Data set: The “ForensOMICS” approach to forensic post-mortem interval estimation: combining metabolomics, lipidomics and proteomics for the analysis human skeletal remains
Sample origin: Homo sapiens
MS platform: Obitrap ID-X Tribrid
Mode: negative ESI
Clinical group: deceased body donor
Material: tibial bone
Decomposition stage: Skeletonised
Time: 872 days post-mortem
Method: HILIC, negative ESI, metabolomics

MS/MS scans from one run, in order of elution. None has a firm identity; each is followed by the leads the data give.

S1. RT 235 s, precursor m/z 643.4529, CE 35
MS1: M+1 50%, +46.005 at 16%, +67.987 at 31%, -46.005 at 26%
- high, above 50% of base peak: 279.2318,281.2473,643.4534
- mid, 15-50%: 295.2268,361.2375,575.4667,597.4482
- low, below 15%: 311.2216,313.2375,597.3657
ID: Tentative composition C37H64NaO7-. Another ion of the same compound would help confirm this.
Peak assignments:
- 597.4482 = C36H62NaO5- loss of CH2O2
- 643.4534 = C37H64NaO7- (precursor)

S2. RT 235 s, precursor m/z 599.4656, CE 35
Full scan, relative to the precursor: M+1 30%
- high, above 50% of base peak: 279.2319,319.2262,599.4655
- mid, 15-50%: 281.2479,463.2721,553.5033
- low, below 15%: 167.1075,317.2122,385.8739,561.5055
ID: Tentative composition C36H64NaO5-. Class: Fatty Acyls. Another ion of the same compound would help confirm this.
Peak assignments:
- 167.1075 = C10H15O2-
- 281.2479 = C18H33O2-
- 317.2122 = C20H29O3-
- 599.4655 = C36H64NaO5- (precursor)

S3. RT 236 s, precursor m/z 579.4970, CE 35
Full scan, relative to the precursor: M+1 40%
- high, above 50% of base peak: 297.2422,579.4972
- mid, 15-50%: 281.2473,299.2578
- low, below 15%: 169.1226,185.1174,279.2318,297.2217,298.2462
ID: Ion C36H67O5-, likely [M-H]- of C36H68O5; structure open. Class: Fatty Acyls.
Candidates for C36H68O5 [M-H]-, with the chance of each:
- 12-[(Z,12R)-12-hydroxyoctadec-9-enoyl]oxyoctadecanoic acid, CCCCCCC(O)CC=CCCCCCCCC(=O)OC(CCCCCC)CCCCCCCCCCC(=O)O 0.06
- 10-[(E)-17-carboxyheptadec-6-en-9-yl]oxyoctadecanoic acid, CCCCCC=CCC(CCCCCCCCC(=O)O)OC(CCCCCCCC)CCCCCCCCC(=O)O 0.04
- other 0.90
Peak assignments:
- 279.2318 = C18H31O2-
- 281.2473 = C18H33O2-
- 297.2422 = C18H33O3-
- 299.2578 = C18H35O3-
- 579.4972 = C36H67O5- (precursor)

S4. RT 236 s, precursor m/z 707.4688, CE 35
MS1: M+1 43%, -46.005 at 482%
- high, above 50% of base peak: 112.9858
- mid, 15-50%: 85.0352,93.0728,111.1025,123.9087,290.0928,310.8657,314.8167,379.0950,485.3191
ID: The ion is C38H66F3O8-. Another ion of the same compound would help confirm this.

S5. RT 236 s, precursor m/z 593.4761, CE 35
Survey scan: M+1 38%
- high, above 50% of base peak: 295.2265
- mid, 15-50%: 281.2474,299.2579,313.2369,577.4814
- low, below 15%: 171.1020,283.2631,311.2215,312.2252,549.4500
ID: Tentative composition C36H65O6-.
Peak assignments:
- 281.2474 = C18H33O2-
- 283.2631 = C18H35O2-
- 295.2265 = C18H31O3-
- 299.2579 = C18H35O3-
- 311.2215 = C18H31O4-
- 313.2369 = C18H33O4-

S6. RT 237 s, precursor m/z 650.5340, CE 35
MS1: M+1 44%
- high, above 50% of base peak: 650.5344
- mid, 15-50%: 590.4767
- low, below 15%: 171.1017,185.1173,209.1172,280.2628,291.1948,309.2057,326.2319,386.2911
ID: Tentative composition C39H72NO6-.
Peak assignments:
- 171.1017 = C9H15O3-
- 185.1173 = C10H17O3-
- 209.1172 = C12H17O3-
- 280.2628 = C18H34NO-
- 291.1948 = C18H27O3-
- 309.2057 = C18H29O4-
- 326.2319 = C18H32NO4-
- 386.2911 = C21H40NO5-
- 590.4767 = C36H64NO5- loss of C3H8O
- 650.5344 = C39H72NO6- (precursor)

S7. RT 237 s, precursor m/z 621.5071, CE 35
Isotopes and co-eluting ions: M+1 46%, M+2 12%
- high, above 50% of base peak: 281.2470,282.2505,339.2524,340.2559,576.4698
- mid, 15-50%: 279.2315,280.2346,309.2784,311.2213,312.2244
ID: Ion C38H69O6-, likely [M-H]- of C38H70O6; structure open. A better scan would help confirm this.
Peak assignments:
- 279.2315 = C18H31O2-
- 281.2470 = C18H33O2-
- 309.2784 = C20H37O2-
- 311.2213 = C18H31O4-
- 339.2524 = C20H35O4-

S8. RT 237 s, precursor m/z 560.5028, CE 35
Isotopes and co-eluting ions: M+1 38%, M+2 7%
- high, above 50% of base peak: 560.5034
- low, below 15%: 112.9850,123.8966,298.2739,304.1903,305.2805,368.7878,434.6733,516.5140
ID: Neutral losses: CO2 to 516.5140. Candidate ion formulas, none certain: C36H66NO3- (score 0.66, explains 58%). The first would be C36H67NO3 as [M-H]-. Assuming C36H66NO3-: peaks explained: 516.5140 C35H66NO-, 298.2739 C18H36NO2-.

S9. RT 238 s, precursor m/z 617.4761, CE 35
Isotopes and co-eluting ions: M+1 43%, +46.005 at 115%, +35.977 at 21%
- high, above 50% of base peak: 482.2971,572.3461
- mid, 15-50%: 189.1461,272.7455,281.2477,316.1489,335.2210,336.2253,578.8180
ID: The ion is C36H66NaO6-. Another ion of the same compound would help confirm this. Some main peaks are unassigned, so the spectrum may be mixed.

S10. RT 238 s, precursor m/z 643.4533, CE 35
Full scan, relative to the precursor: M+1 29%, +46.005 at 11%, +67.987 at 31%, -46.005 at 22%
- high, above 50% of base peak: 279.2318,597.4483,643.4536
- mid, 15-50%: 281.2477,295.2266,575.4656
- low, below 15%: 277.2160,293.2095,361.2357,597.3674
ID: Neutral losses: CH2O2 to 597.4483. Candidate ion formulas, none certain: C34H63N2O9- (score 0.29, explains 72%); C39H63O7- (score 0.22, explains 72%).

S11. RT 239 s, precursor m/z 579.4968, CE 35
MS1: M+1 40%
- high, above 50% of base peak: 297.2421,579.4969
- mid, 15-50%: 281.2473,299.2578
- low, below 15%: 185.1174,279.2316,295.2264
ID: Tentative composition C36H67O5-.
Peak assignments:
- 185.1174 = C10H17O3-
- 279.2316 = C18H31O2-
- 281.2473 = C18H33O2-
- 297.2421 = C18H33O3-
- 299.2578 = C18H35O3-
- 579.4969 = C36H67O5- (precursor)

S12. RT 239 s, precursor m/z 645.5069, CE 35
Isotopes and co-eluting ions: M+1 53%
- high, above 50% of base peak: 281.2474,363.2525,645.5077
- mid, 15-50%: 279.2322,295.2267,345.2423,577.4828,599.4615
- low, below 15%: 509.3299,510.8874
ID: Neutral losses: C2H6O to 599.4615. Candidate ion formulas, none certain: C40H69O6- (score 0.50, explains 76%).

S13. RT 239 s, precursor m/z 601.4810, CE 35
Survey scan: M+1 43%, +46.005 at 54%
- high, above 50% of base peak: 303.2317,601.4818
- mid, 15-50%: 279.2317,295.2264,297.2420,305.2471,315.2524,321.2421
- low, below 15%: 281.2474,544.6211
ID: Ion C36H66NaO5-, likely [M+Na-2H]- of C36H68O5; structure open. Another ion of the same compound would help confirm this.
Peak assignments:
- 315.2524 = C18H35O4-
- 601.4818 = C36H66NaO5- (precursor)

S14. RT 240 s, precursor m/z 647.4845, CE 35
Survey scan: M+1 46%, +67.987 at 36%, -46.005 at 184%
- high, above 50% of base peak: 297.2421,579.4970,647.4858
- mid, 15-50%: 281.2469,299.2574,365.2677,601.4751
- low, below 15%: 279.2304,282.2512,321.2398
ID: Tentative composition C37H68NaO7-. Another ion of the same compound would help confirm this.
Peak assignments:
- 299.2574 = C18H35O3-
- 601.4751 = C36H66NaO5- loss of CH2O2
- 647.4858 = C37H68NaO7- (precursor)

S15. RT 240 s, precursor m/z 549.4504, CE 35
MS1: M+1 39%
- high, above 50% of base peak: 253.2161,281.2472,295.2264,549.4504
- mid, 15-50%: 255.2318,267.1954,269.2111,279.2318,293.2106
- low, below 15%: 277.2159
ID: Ion C34H61O5-, likely [M-H]- of C34H62O5; structure open.
Peak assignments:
- 253.2161 = C16H29O2-
- 255.2318 = C16H31O2-
- 267.1954 = C16H27O3-
- 269.2111 = C16H29O3-
- 277.2159 = C18H29O2-
- 279.2318 = C18H31O2-
- 281.2472 = C18H33O2-
- 293.2106 = C18H29O3-
- 295.2264 = C18H31O3-
- 549.4504 = C34H61O5- (precursor)

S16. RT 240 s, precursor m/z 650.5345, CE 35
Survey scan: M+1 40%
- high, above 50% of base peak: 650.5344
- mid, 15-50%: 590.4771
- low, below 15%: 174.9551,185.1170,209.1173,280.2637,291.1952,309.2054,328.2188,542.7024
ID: Tentative composition C39H72NO6-.
Peak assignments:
- 185.1170 = C10H17O3-
- 209.1173 = C12H17O3-
- 280.2637 = C18H34NO-
- 291.1952 = C18H27O3-
- 309.2054 = C18H29O4-
- 590.4771 = C36H64NO5- loss of C3H8O
- 650.5344 = C39H72NO6- (precursor)

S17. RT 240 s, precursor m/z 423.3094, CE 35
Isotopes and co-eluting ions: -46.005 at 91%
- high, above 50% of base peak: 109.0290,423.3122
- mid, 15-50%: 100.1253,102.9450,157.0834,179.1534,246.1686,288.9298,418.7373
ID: Tentative composition C25H43O5-. A better scan would help confirm this. Some main peaks are unassigned, so the spectrum may be mixed.

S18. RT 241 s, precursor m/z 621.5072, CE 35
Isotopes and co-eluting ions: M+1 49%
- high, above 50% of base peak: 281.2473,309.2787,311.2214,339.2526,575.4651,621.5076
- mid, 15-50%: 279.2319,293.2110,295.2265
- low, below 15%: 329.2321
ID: Tentative composition C38H69O6-.
Peak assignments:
- 279.2319 = C18H31O2-
- 281.2473 = C18H33O2-
- 293.2110 = C18H29O3-
- 295.2265 = C18H31O3-
- 309.2787 = C20H37O2-
- 311.2214 = C18H31O4-
- 329.2321 = C18H33O5-
- 339.2526 = C20H35O4-
- 575.4651 = C36H63O5- loss of C2H6O
- 621.5076 = C38H69O6- (precursor)

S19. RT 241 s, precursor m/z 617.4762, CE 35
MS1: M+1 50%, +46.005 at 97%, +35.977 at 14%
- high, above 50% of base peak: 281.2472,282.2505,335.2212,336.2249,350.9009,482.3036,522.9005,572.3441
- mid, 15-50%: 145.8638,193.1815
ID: The ion is C36H66NaO6-. Another ion of the same compound would help confirm this. Some main peaks are unassigned, so the spectrum may be mixed.

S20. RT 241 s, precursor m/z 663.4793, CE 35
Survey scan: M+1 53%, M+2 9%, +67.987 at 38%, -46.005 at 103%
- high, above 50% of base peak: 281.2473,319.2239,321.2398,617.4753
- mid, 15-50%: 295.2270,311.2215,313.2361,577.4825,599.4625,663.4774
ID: Neutral losses: CH2O2 to 617.4753, CH2O2 + H2O to 599.4625. Candidate ion formulas, none certain: C39H67O8- (score 0.43, explains 84%).

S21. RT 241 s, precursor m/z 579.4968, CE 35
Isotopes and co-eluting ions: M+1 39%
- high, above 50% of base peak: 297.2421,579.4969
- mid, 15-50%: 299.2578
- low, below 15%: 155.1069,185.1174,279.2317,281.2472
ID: Ion C36H67O5-, likely [M-H]- of C36H68O5; structure open. Class: Fatty Acyls.
Candidates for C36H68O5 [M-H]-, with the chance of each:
- 12-[(Z,12R)-12-hydroxyoctadec-9-enoyl]oxyoctadecanoic acid, CCCCCCC(O)CC=CCCCCCCCC(=O)OC(CCCCCC)CCCCCCCCCCC(=O)O 0.06
- 10-[(E)-17-carboxyheptadec-6-en-9-yl]oxyoctadecanoic acid, CCCCCC=CCC(CCCCCCCCC(=O)O)OC(CCCCCCCC)CCCCCCCCC(=O)O 0.04
- other 0.90
Peak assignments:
- 185.1174 = C10H17O3-
- 279.2317 = C18H31O2-
- 281.2472 = C18H33O2-
- 297.2421 = C18H33O3-
- 299.2578 = C18H35O3-
- 579.4969 = C36H67O5- (precursor)

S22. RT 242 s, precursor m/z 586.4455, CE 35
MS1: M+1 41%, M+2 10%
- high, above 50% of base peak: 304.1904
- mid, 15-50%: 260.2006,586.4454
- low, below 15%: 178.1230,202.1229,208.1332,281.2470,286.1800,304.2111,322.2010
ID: Ion C36H60NO5-, likely [M-H]- of C36H61NO5; structure open.
Peak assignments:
- 260.2006 = C17H26NO-
- 281.2470 = C18H33O2-
- 286.1800 = C18H24NO2-
- 304.1904 = C18H26NO3-
- 322.2010 = C18H28NO4-
- 586.4454 = C36H60NO5- (precursor)

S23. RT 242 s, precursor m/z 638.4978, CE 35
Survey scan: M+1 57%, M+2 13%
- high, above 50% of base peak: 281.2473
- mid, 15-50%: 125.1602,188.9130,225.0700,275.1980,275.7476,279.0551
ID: Candidate ion formulas, none certain: C37H68NO7- (score 0.35, explains 64%).

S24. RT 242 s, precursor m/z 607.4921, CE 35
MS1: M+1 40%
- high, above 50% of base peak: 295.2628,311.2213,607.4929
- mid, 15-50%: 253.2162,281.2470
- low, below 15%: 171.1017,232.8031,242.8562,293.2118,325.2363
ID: Tentative composition C37H67O6-.
Peak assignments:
- 171.1017 = C9H15O3-
- 253.2162 = C16H29O2-
- 281.2470 = C18H33O2-
- 293.2118 = C18H29O3-
- 295.2628 = C19H35O2-
- 311.2213 = C18H31O4-
- 325.2363 = C19H33O4-
- 607.4929 = C37H67O6- (precursor)

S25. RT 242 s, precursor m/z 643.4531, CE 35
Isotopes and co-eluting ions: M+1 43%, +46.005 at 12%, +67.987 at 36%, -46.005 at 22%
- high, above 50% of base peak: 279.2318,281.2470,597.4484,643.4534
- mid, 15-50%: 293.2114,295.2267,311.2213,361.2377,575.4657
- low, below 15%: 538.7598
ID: Tentative composition C37H64NaO7-. Another ion of the same compound would help confirm this.
Peak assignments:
- 597.4484 = C36H62NaO5- loss of CH2O2
- 643.4534 = C37H64NaO7- (precursor)

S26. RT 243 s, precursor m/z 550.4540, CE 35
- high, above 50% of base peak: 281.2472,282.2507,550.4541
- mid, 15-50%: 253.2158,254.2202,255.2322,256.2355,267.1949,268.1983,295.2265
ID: Tentative composition C34H61O5-. What was isolated is the M+1 isotope of that ion.

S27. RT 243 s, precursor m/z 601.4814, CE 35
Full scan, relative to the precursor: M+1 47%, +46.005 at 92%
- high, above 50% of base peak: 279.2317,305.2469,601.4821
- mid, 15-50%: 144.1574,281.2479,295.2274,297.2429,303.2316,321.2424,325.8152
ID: Tentative composition C38H65O5-. A better scan would help confirm this.
Peak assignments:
- 279.2317 = C18H31O2-
- 281.2479 = C18H33O2-
- 295.2274 = C18H31O3-
- 297.2429 = C18H33O3-
- 303.2316 = C20H31O2-
- 305.2469 = C20H33O2-
- 321.2424 = C20H33O3-
- 601.4821 = C38H65O5- (precursor)

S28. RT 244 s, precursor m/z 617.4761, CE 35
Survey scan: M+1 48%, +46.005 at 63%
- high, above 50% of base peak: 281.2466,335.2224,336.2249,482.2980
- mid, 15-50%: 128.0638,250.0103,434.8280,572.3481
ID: Ion C36H66NaO6-, likely [M+Na-2H]- of C36H68O6; structure open. Another ion of the same compound would help confirm this.

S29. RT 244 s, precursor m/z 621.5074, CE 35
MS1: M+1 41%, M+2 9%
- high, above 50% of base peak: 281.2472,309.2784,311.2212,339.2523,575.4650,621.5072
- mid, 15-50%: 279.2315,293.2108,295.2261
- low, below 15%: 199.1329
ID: Tentative composition C38H69O6-.
Peak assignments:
- 199.1329 = C11H19O3-
- 279.2315 = C18H31O2-
- 281.2472 = C18H33O2-
- 293.2108 = C18H29O3-
- 295.2261 = C18H31O3-
- 309.2784 = C20H37O2-
- 311.2212 = C18H31O4-
- 339.2523 = C20H35O4-
- 575.4650 = C36H63O5- loss of C2H6O
- 621.5072 = C38H69O6- (precursor)

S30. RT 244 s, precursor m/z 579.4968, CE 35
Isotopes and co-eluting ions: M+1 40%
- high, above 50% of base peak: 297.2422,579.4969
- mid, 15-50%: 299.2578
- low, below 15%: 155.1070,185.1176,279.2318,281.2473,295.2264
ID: Ion C36H67O5-, likely [M-H]- of C36H68O5; structure open.
Candidates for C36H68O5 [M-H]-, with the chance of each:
- 12-[(Z,12R)-12-hydroxyoctadec-9-enoyl]oxyoctadecanoic acid, CCCCCCC(O)CC=CCCCCCCCC(=O)OC(CCCCCC)CCCCCCCCCCC(=O)O 0.06
- 10-[(E)-17-carboxyheptadec-6-en-9-yl]oxyoctadecanoic acid, CCCCCC=CCC(CCCCCCCCC(=O)O)OC(CCCCCCCC)CCCCCCCCC(=O)O 0.04
- other 0.90
Peak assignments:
- 155.1070 = C9H15O2-
- 279.2318 = C18H31O2-
- 281.2473 = C18H33O2-
- 297.2422 = C18H33O3-
- 299.2578 = C18H35O3-
- 579.4969 = C36H67O5- (precursor)
